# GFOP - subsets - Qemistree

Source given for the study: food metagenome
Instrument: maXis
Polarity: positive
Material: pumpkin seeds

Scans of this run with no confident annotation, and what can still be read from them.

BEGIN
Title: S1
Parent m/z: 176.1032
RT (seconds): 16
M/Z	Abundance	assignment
130.098	100	C5H12N3O+ (CH2O2 lost)
176.104	34	C6H14N3O3+ precursor
70.067	22
71.051	19
60.059	7
131.098	7
113.071	4	C5H9N2O+ (CH5NO2 lost)
134.083	4	C5H12NO3+ (CH2N2 lost)
END
[M+H]+ of C6H13N3O3, probably Citrulline, NC(=O)NCCCC(N)C(=O)O. This scan alone may not settle the call.
Candidates for C6H13N3O3 [M+H]+, with the chance of each: Citrulline, NC(=O)NCCCC(N)C(=O)O, p=0.88 | none of these, p=0.12

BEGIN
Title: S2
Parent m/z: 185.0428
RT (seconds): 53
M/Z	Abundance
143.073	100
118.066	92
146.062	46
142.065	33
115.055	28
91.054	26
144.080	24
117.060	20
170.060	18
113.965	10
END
No formula scored well. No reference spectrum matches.

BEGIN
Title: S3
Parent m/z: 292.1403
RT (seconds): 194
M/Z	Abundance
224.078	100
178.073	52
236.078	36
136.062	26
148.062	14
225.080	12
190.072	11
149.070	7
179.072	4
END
Losses from the precursor: C4H8 to 236.078, C5H8 to 224.078. Small ions: 148.062 C6H6N5+, 136.062 C5H6N5+. Commonly read as 136.062 (protonated adenine), though other structures fit. Ranked ion formulas (unconfirmed): C13H26NO2S2+ (score 0.13, explains 44%). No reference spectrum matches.

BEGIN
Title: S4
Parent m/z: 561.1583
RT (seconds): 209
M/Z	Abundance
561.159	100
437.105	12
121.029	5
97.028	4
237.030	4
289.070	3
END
Likely formula C25H30O13 ([M+Na]+, ion C25H30NaO13+).

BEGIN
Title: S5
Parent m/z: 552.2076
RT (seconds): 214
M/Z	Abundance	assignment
97.030	100	C5H5O2+
120.045	39	C7H6NO+
220.060	35
234.075	24
400.122	13
98.034	10
216.065	9
252.086	8
124.040	8	C6H6NO2+
238.071	8	C11H12NO5+
END
Tentatively Nc1ccc(C(=O)OCC2(O)COC(OC3C(Oc4ccc(CCO)cc4)OC(CO)C(O)C3O)C2O)cc1 or a related isomer (C26H33NO12, [M+H]+).
Candidates for C26H33NO12 [M+H]+, with the chance of each: Nc1ccc(C(=O)OCC2(O)COC(OC3C(Oc4ccc(CCO)cc4)OC(CO)C(O)C3O)C2O)cc1, p=0.63 | none of these, p=0.37

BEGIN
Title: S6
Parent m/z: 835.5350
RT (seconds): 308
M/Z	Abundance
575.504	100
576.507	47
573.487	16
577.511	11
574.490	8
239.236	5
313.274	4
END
Composition C43H80O13P+; not identified further.

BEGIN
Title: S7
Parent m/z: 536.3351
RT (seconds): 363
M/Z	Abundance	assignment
184.074	100	C5H15NO4P+
104.108	30	C5H14NO+
536.335	24	C26H51NO8P+ precursor
518.328	6
125.000	5	C2H6O4P+
185.076	5
END
Tentatively the lipid LPC 18:2;O (C26H50NO8P, [M+H]+).

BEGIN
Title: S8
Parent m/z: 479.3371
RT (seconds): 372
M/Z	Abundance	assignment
304.262	100
305.269	37
461.332	11
442.314	10
95.088	9
206.101	8
115.076	8	C6H11O2+
147.118	8	C11H15+
460.327	7
133.101	7	C10H13+
END
Tentative composition C28H47O6+.
Candidates for C28H46O6 [M+H]+, with the chance of each: Dolicholide, C=C(C(C)C)C(O)C(O)C(C)C1CCC2C3COC(=O)C4CC(O)C(O)CC4(C)C3CCC12C, p=0.13 | CC1CC2(OC3CC4C5CCC6CC(O)C(O)CC6(C)C5C(O)CC4(C)C3C2(C)O)OC1(C)C, p=0.08 | none of these, p=0.79

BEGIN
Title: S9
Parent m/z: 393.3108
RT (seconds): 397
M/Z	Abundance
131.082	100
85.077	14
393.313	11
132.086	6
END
Ranked ion formulas (unconfirmed): C23H41N2O3+ (score 0.51, explains 44%). Top candidate: [M+H]+ of C23H40N2O3. Under C23H41N2O3+: fragment formulas: 131.082 C5H11N2O2+, 85.077 C4H9N2+. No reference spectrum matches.

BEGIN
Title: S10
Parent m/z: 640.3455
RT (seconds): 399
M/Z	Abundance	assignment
337.274	100
188.092	58	C8H14NO4+
556.303	37
338.278	25
152.071	14	C8H10NO2+
206.102	13	C8H16NO5+
538.292	13
557.307	12
140.071	10	C7H10NO2+
170.082	10	C8H12NO3+
END
Likely formula C29H54NO12P ([M+H]+, ion C29H55NO12P+). Likely class: Glycerophospholipids.
Candidates for C29H54NO12P [M+H]+, with the chance of each: CCCCCC=CCC=CCCCCCCCC(=O)OCC(O)COP(=O)(O)OCCNCC1(O)OCC(O)C(O)C1O, p=0.44 | CCCCCC=CCC=CCCCCCCCC(=O)OC(CO)COP(=O)(O)OCCNCC1(O)OCC(O)C(O)C1O, p=0.27 | Hexosyl LPE 18:2, CCCCCC=CCC=CCCCCCCCC(=O)OC(CO)COP(=O)(O)OCCNC1OC(CO)C(O)C(O)C1O, p=0.06 | none of these, p=0.23

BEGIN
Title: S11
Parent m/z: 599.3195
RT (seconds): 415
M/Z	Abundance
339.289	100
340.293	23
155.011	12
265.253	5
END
Composition C27H52O12P+; not identified further.

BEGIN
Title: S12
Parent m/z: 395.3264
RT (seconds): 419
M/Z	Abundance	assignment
131.082	100	C5H11N2O2+
85.076	14	C4H9N2+
395.325	13	C23H43N2O3+ precursor
228.980	6
132.084	6
296.289	5
349.325	4
END
Tentative composition C23H43N2O3+. Likely class: Carboxylic acids and derivatives.

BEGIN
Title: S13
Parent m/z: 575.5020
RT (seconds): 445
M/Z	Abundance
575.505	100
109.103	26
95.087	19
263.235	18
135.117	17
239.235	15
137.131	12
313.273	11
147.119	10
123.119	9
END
Tentative composition C37H67O4+. This spectrum alone may not be enough to confirm it.

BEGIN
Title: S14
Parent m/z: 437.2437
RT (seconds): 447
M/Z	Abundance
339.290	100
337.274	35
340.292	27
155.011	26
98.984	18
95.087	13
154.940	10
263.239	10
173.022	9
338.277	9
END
No formula scored well. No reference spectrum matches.

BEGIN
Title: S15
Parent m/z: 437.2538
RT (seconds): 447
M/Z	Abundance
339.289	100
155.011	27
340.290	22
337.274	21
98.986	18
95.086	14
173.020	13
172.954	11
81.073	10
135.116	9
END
Small ions: 95.086 C7H11+. No formula scored well. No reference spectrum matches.

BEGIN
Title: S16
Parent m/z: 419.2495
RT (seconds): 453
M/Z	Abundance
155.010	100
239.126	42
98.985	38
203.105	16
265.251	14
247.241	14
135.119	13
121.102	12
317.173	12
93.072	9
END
Small ions: 121.102 C9H13+. No formula scored well. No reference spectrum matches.

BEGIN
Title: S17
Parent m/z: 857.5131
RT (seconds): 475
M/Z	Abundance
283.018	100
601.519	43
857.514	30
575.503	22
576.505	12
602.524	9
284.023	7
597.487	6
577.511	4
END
Composition C43H79NaO13P+; not identified further.

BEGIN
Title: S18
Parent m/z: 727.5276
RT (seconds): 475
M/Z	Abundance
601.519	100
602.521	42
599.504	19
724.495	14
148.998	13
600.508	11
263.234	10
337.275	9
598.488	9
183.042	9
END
Composition C41H76O8P+; not identified further.

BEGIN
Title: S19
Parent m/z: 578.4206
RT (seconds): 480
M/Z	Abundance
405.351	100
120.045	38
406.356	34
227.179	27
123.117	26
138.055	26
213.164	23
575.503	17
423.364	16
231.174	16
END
Tentative composition C37H56NO4+.

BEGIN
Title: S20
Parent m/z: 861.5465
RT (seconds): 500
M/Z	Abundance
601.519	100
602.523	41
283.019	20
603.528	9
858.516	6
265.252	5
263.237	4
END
Tentative composition C45H82O13P+.

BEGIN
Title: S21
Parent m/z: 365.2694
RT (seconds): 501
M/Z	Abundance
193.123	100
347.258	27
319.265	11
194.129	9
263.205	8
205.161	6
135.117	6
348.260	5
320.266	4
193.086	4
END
Losses from the precursor: CH2O2 to 319.265. Ranked ion formulas (unconfirmed): C22H37O4+ (score 0.90, explains 38%). Under C22H37O4+: main product ions: 319.265 C21H35O2+, 205.161 C14H21O+, 193.123 C12H17O2+, 193.086 C11H13O3+, 135.117 C10H15+. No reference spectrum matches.

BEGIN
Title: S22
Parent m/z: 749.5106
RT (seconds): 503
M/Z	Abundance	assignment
148.998	100	C2H7NaO4P+
749.509	78	C41H75NaO8P+ precursor
623.502	51
601.518	27	C37H70NaO4+ (C4H5O4P lost)
624.505	23
575.504	21	C35H68NaO4+ (C6H7O4P lost)
747.494	15
602.520	11
621.482	9
467.246	8
END
Likely formula C41H75O8P ([M+Na]+, ion C41H75NaO8P+).
Candidates for C41H75O8P [M+Na]+, with the chance of each: CCCCCC=CCC=CCCCCCCCC(=O)OC(COC(=O)CCCCCCCC=CCCCCCCCC)COP(=O)(O)OCC, p=0.30 | CCCCCC=CCC=CCC=CCCCCCCC(=O)OC(COC(=O)CCCCCCCCCCCCCCC)COP(=O)(O)OCC, p=0.09 | none of these, p=0.61

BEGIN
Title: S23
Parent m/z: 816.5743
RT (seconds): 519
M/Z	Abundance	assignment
184.073	100	C5H15NO4P+
816.574	19	C44H83NO10P+ precursor
185.076	6
END
Probably PC 36:3;O2, C44H82NO10P, as [M+H]+.

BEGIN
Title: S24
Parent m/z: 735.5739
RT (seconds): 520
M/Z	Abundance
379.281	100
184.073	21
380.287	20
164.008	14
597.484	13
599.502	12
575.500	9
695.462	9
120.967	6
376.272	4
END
Tentative composition C42H80NaO8+. This scan alone may not settle the call.

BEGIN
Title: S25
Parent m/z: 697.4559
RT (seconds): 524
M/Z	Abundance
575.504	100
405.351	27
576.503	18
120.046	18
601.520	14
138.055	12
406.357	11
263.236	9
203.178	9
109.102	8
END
Tentative composition C37H66N2O8P+. Much of the strong signal is not assigned to this ion.

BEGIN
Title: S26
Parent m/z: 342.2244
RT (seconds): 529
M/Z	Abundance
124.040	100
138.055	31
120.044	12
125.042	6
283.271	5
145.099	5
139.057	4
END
Small ions: 138.055 C7H8NO2+, 124.040 C6H6NO2+. No formula scored well. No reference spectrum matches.

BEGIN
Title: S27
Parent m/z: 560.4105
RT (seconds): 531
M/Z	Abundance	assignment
405.352	100
120.045	63	C7H6NO+
138.056	59	C7H8NO2+
423.364	52	C30H47O+ (C7H7NO2 lost)
542.399	43
213.164	42	C16H21+
406.356	35
227.179	26
295.242	25
543.402	21
END
Tentative composition C37H54NO3+.

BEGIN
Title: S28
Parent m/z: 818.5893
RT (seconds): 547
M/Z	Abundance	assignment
184.073	100	C5H15NO4P+
818.589	18	C44H85NO10P+ precursor
185.077	6
END
Probably PC 36:2;O2, C44H84NO10P, as [M+H]+.

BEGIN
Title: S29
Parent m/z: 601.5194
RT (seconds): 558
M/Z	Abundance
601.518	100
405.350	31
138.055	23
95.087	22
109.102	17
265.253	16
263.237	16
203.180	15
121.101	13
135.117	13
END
Small ions: 109.102 C8H13+. No formula scored well. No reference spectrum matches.

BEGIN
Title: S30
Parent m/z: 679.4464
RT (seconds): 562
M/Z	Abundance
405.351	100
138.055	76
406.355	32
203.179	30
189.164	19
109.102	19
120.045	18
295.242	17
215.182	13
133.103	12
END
Small ions: 109.102 C8H13+. No formula scored well. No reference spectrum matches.
